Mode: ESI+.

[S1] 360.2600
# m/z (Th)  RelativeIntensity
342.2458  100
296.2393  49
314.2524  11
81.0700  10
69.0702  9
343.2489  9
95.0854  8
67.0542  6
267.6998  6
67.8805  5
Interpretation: Low-mass fragments fit 95.0854 C7H11+, 81.0700 C6H9+, 69.0702 C5H9+, 67.0542 C5H7+. RT = 398 s

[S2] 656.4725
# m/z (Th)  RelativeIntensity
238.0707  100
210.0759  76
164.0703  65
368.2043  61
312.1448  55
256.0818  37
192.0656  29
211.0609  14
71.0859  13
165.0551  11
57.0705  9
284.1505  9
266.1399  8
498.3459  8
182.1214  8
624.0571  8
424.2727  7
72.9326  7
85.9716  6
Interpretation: Low-mass fragments fit 71.0859 C5H11+, 57.0705 C4H9+. RT = 527 s

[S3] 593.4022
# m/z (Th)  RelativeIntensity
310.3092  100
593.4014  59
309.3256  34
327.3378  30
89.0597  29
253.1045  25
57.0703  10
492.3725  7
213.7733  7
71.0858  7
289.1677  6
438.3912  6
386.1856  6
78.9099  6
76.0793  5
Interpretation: Low-mass fragments fit 89.0597 C4H9O2+, 71.0858 C5H11+, 57.0703 C4H9+. RT = 528 s

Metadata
Organism or sample type: Mus musculus
MS platform: Q Exactive
Preparation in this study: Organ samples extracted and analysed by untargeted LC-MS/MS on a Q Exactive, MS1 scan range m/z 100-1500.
Sex: female
Material: brain
Study: ABX 3D Mouse Plates 22-28
Keywords: 3DMouse
Accession: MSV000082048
